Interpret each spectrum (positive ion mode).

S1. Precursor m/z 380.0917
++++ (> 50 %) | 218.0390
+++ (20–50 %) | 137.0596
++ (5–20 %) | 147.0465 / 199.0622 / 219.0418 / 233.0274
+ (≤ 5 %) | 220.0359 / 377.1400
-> Precursor loses C6H10O5 to 218.0390. Candidate ion formulas, none certain: C16H18N3O6S+, score 0.46. Eluted at 1.6 min.

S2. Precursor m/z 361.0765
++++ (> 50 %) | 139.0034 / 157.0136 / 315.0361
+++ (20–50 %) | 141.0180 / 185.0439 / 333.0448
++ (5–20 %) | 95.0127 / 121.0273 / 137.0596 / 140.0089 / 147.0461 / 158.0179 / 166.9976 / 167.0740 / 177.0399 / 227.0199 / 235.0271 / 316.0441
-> Precursor loses C2H4 to 333.0448, C2H6O to 315.0361, C6H8O6 to 185.0439. Fragments with one fitting formula: 95.0127 C5H3O2+. Candidate ion formulas, none certain: C13H12F3N4O5+, score 0.11. Eluted at 1.8 min.

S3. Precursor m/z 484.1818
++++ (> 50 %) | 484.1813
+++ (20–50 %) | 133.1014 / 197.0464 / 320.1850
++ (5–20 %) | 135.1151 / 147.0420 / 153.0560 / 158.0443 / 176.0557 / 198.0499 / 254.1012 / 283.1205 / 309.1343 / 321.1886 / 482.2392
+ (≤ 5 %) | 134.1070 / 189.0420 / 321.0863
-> Fragments with one fitting formula: 153.0560 C8H9O3+, 133.1014 C10H13+. Eluted at 1.8 min.

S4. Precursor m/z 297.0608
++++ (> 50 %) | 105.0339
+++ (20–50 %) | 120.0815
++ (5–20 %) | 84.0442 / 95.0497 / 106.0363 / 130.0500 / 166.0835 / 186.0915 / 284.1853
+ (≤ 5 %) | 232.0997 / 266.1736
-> Fragments with one fitting formula: 130.0500 C5H8NO3+, 84.0442 C4H6NO+. Eluted at 1.8 min.

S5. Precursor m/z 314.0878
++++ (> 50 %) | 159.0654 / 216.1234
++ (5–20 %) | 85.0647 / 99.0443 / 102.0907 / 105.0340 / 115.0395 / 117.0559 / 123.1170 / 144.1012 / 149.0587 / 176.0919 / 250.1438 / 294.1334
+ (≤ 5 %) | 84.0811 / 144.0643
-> Fragments with one fitting formula: 117.0559 C5H9O3+, 115.0395 C5H7O3+. Eluted at 1.8 min.

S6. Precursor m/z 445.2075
++++ (> 50 %) | 179.0713 [C10H11O3+] / 196.0991 / 265.1454 [C15H21O4+]
+++ (20–50 %) | 187.1129 [C13H15O+] / 247.1330 [C15H19O3+]
++ (5–20 %) | 135.0815 [C9H11O+] / 145.1020 [C11H13+] / 159.0800 [C11H11O+] / 161.0968 [C11H13O+] / 165.0912 [C10H13O2+] / 173.1305 / 175.0762 [C11H11O2+] / 189.1291 [C13H17O+] / 201.1301 / 203.1068 [C13H15O2+] / 219.1382 [C14H19O2+] / 248.1369 / 266.1459
-> [M+H]+ of C21H32O10; a weak lead is dihydrophaseic acid 4-O-glucoside, CC(C=CC1(O)C2(C)COC1(C)CC(OC1OC(CO)C(O)C(O)C1O)C2)=CC(=O)O or something close to it. Eluted at 2.0 min.
Candidates for C21H32O10 [M+H]+, with the chance of each: dihydrophaseic acid 4-O-glucoside, CC(C=CC1(O)C2(C)COC1(C)CC(OC1OC(CO)C(O)C(O)C1O)C2)=CC(=O)O 55%; CC1C2(OC3OC(CO)C(O)C(O)C3O)CC34CC(=O)OC3(CC(O)C4C)C1(C)CO2 8%; not listed 37%

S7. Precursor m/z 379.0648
++++ (> 50 %) | 147.0444 [C9H7O2+] / 233.0276 [C6H10NaO8+]
+++ (20–50 %) | 119.0495 [C8H7O+]
++ (5–20 %) | 85.0293 [C4H5O2+] / 127.0413 / 145.0484 [C4H10NaO4+] / 148.0471 / 159.0281 [C4H8NaO5+] / 169.0263 [C9H6NaO2+] / 200.1294 / 379.0602
+ (≤ 5 %) | 105.0198 [C3H5O4+] / 109.0272 [C4H6NaO2+] / 129.0189 [C5H5O4+] / 215.0171 [C6H8NaO7+]
-> [M+Na]+ of C15H16O10; best candidate, uncertain: Coumaroyl + C6H9O8, O=C(C=Cc1ccc(O)cc1)OC(C(=O)O)C(O)C(O)C(O)C(=O)O. Eluted at 2.1 min.
Candidates for C15H16O10 [M+Na]+, with the chance of each: Coumaroyl + C6H9O8, O=C(C=Cc1ccc(O)cc1)OC(C(=O)O)C(O)C(O)C(O)C(=O)O 64%; not listed 36%

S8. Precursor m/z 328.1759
++++ (> 50 %) | 202.0714 [C8H12NO5+]
+++ (20–50 %) | 328.1757 [precursor]
++ (5–20 %) | 109.1011 [C8H13+] / 128.0343 [C5H6NO3+] / 135.1174 [C10H15+] / 138.0558 [C7H8NO2+] / 154.0508 [C7H8NO3+] / 166.0506 [C8H8NO3+] / 184.0611 [C8H10NO4+] / 203.0749
-> C16H26NO6+; most likely C16H25NO6 as [M+H]+. No structure assigned. Eluted at 2.1 min.

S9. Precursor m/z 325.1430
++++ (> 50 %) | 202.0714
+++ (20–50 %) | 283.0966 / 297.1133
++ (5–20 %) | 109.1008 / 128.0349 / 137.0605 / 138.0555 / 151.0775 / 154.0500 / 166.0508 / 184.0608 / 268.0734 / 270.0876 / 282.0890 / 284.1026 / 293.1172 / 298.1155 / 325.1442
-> Precursor loses C3H6 to 283.0966. Eluted at 2.2 min.

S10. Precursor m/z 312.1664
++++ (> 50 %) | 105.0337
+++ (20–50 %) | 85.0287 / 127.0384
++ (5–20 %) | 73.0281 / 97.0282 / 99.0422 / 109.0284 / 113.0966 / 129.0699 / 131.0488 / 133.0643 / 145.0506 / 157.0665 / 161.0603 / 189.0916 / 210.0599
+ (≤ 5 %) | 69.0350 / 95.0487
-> Candidate ion formulas, none certain: C12H26NO8+, score 0.66. If right, neutral C12H22O8, [M+NH4]+. Under C12H26NO8+: fragment formulas: 161.0603 C10H9O2+, 157.0665 C11H9O+, 145.0506 C6H9O4+, 133.0643 C9H9O+, 131.0488 C9H7O+, 129.0699 C10H9+, 127.0384 C6H7O3+, 113.0966 C7H13O+, 109.0284 C6H5O2+, 105.0337 C7H5O+, 97.0282 C5H5O2+, 95.0487 C6H7O+, 85.0287 C4H5O2+, 73.0281 C3H5O2+. Eluted at 2.3 min.

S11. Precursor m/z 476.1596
++++ (> 50 %) | 161.0602 [C10H9O2+]
+++ (20–50 %) | 133.0647 [C9H9O+] / 193.0865 [C11H13O3+]
++ (5–20 %) | 162.0630 / 194.0894
+ (≤ 5 %) | 105.0694 [C8H9+]
-> Tentative composition C20H30NO10S+. Eluted at 2.3 min.

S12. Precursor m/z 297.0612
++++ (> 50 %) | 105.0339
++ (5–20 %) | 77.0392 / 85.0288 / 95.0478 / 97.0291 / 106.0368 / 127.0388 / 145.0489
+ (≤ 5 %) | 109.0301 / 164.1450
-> Fragments with one fitting formula: 85.0288 C4H5O2+, 77.0392 C6H5+. Eluted at 2.3 min.

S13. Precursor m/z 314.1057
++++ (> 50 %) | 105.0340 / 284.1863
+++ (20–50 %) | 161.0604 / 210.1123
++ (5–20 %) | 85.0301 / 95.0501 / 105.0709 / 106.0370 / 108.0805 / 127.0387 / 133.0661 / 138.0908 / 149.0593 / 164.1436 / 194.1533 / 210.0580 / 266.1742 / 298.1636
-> Fragments with one fitting formula: 164.1436 C11H18N+, 105.0709 C8H9+, 95.0501 C6H7O+. Eluted at 2.3 min.

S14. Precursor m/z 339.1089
++++ (> 50 %) | 177.0550 [C10H9O3+]
+++ (20–50 %) | 145.0293 [C9H5O2+]
++ (5–20 %) | 105.0339 [C7H5O+] / 110.0764 / 117.0320 / 131.0483 / 140.0775 / 141.1266 / 146.0336 / 147.0450 [C9H7O2+] / 178.0579 / 179.0687
+ (≤ 5 %) | 161.0711 / 237.0270 / 310.1671
-> Tentative composition C16H19O8+. This spectrum alone may not be enough to confirm it. Eluted at 2.4 min.

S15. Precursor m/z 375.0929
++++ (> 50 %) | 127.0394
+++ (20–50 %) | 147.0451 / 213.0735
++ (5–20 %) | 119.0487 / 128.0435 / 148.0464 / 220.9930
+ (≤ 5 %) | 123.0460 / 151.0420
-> Candidate ion formulas, none certain: C14H14F3N4O5+, score 0.09. Eluted at 2.4 min.

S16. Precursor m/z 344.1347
++++ (> 50 %) | 147.0437 [C9H7O2+]
+++ (20–50 %) | 165.0545 [C9H9O3+]
++ (5–20 %) | 119.0496 [C8H7O+] / 148.0487 / 163.0398 [C9H7O3+]
+ (≤ 5 %) | 85.0313
-> [M+NH4]+ of C15H18O8; a weak lead is Coumaroyl Hexoside, O=C(C=Cc1ccc(O)cc1)OC1OC(CO)C(O)C(O)C1O or something close to it. Likely class: Cinnamic acids and derivatives. Eluted at 2.5 min.
Candidates for C15H18O8 [M+NH4]+, with the chance of each: Coumaroyl Hexoside, O=C(C=Cc1ccc(O)cc1)OC1OC(CO)C(O)C(O)C1O 56%; O=C(C=Cc1ccccc1O)OC1OC(CO)C(O)C(O)C1O 5%; O=C(C=Cc1ccc(O)cc1)OCC1OC(O)C(O)C(O)C1O 4%; O=C(O)C=Cc1ccc(OC2OC(CO)C(O)C(O)C2O)cc1 4%; not listed 31%

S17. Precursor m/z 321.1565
++++ (> 50 %) | 95.0857 [C7H11+] / 120.0579 [C8H8O+•] / 123.0804 [C8H11O+] / 141.0914 [C8H13O2+]
++ (5–20 %) | 81.0699 [C6H9+] / 99.0447 [C5H7O2+] / 122.0549 / 123.1174 [C9H15+] / 124.0843 / 142.0941 / 147.0455 [C9H7O2+] / 277.1280 [C12H21O7+]
+ (≤ 5 %) | 96.0881 / 123.0586 / 146.0738 / 259.1216 / 302.1220
-> C14H25O8+; most likely C14H24O8 as [M+H]+. No structure assigned. Eluted at 2.6 min.
Candidates for C14H24O8 [M+H]+, with the chance of each: CC1=C(OC2OC(CO)C(O)C(O)C2O)C(C)C(C)OC1O 12%; CC1COC(C)C2OC2C1OC1OC(CO)C(O)C(O)C1O 5%; O=C(O)CCCC=CCCOC1OC(CO)C(O)C(O)C1O 4%; not listed 79%

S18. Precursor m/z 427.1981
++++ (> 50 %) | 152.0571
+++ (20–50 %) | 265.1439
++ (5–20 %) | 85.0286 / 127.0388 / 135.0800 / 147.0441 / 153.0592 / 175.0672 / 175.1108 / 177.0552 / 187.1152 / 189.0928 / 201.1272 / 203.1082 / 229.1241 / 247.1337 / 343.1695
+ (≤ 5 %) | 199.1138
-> Precursor loses C6H10O5 to 265.1439, C6H12O6 to 247.1337. Fragments with one fitting formula: 85.0286 C4H5O2+. Eluted at 2.6 min.

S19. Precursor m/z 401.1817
++++ (> 50 %) | 137.0600 [C8H9O2+] / 221.1180 [C13H17O3+] / 239.1282 [C13H19O4+]
+++ (20–50 %) | 93.0700 [C7H9+] / 109.0651 [C7H9O+] / 135.1168 [C10H15+] / 147.1174 [C11H15+] / 155.0710 [C8H11O3+] / 173.0968 [C12H13O+] / 175.1125 [C12H15O+] / 179.1071 [C11H15O2+] / 191.1066 [C12H15O2+] / 193.1227 [C12H17O2+] / 203.1078 [C13H15O2+]
++ (5–20 %) | 81.0698 [C6H9+] / 145.1012 [C11H13+] / 163.1115 [C11H15O+] / 183.0669 [C9H11O4+]
-> C19H29O9+; most likely C19H28O9 as [M+H]+. No structure assigned. Eluted at 2.7 min.

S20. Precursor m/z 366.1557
++++ (> 50 %) | 204.1025 [C12H14NO2+]
+++ (20–50 %) | 186.0916 [C12H12NO+]
++ (5–20 %) | 85.0289 [C4H5O2+] / 120.0806 [C8H10N+] / 127.0395 [C6H7O3+] / 187.0950 / 205.1056 / 366.1551 [precursor]
+ (≤ 5 %) | 97.0294 [C5H5O2+] / 99.0432
-> C18H24NO7+; most likely C18H23NO7 as [M+H]+. No structure assigned. Eluted at 2.7 min.
Candidates for C18H23NO7 [M+H]+, with the chance of each: O=C(CCCc1c[nH]c2ccccc12)OC1OC(CO)C(O)C(O)C1O 18%; OCC1OC(OCCNc2cc(O)cc3ccccc23)C(O)C(O)C1O (in silico) 5%; not listed 77%

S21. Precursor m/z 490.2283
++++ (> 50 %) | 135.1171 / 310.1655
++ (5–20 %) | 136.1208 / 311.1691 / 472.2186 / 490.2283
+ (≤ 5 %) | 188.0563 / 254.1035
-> Precursor loses C6H12O6 to 310.1655. Fragments with one fitting formula: 135.1171 C10H15+. Eluted at 2.8 min.

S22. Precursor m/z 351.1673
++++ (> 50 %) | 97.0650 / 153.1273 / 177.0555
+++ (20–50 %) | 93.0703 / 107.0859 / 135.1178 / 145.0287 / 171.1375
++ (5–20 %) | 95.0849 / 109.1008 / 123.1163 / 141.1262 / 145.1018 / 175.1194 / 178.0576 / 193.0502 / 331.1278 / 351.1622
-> Fragments with one fitting formula: 145.1018 C11H13+, 135.1178 C10H15+, 107.0859 C8H11+, 93.0703 C7H9+. Eluted at 2.8 min.

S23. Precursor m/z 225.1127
++++ (> 50 %) | 181.0867 [C10H13O3+]
+++ (20–50 %) | 137.0603 [C8H9O2+] / 148.0525 [C9H8O2+•] / 149.0604 [C9H9O2+] / 164.0838 [C10H12O2+•] / 165.0547 [C9H9O3+] / 179.0705 [C10H11O3+] / 180.0800 [C10H12O3+•]
++ (5–20 %) | 91.0549 [C7H7+] / 98.9756 / 119.0483 / 121.0653 [C8H9O+] / 138.0686 / 151.0393 [C8H7O3+] / 151.0761 [C9H11O2+] / 161.0624 / 165.0900 / 195.1022 [C11H15O3+]
-> C12H17O4+; most likely C12H16O4 as [M+H]+. No structure assigned. Eluted at 2.9 min.
Candidates for C12H16O4 [M+H]+, with the chance of each: 3-(3,4,5-trimethoxyphenyl)propanal, COc1cc(CCC=O)cc(OC)c1OC 13%; not listed 87%

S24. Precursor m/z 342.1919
++++ (> 50 %) | 135.1172 [C10H15+] / 137.0602 [C8H9O2+] / 179.0708 [C10H11O3+] / 310.1663 [C16H24NO5+]
++ (5–20 %) | 93.0701 [C7H9+] / 107.0858 [C8H11+] / 136.1207 / 138.0635 / 176.0549 [C6H10NO5+] / 180.0751 / 181.0874 [C10H13O3+] / 188.0558 [C7H10NO5+] / 195.1031 [C11H15O3+] / 254.1046 [C12H16NO5+] / 311.1697 / 342.1926 [precursor]
+ (≤ 5 %) | 151.0765 [C9H11O2+]
-> Tentative composition C17H28NO6+. Eluted at 2.9 min.

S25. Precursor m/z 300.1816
++++ (> 50 %) | 164.1437 [C11H18N+] / 226.1083 [C11H16NO4+] / 266.1760 / 282.1704 [C15H24NO4+]
+++ (20–50 %) | 108.0807 [C7H10N+] / 206.1553 [C13H20NO+] / 248.1642 / 284.1859
++ (5–20 %) | 93.0710 [C7H9+] / 135.1170 [C10H15+] / 146.0445 [C5H8NO4+] / 147.1164 [C11H15+] / 154.0875 [C8H12NO2+] / 165.1458 / 210.1130 [C11H16NO3+] / 262.1807 / 267.1787 / 300.1814 [precursor]
-> Tentative composition C15H26NO5+. Eluted at 2.9 min.

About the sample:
Source given for the study: food metagenome
Instrument: maXis
Preparation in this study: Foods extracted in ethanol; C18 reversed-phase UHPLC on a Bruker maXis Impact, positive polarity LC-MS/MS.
Sample metadata: dose: 1x dilution; extract: ethanol; material: food; method: C18 RP-UHPLC, positive mode, maXis Impact
Study: FOOD Project - Plate 1
Tags: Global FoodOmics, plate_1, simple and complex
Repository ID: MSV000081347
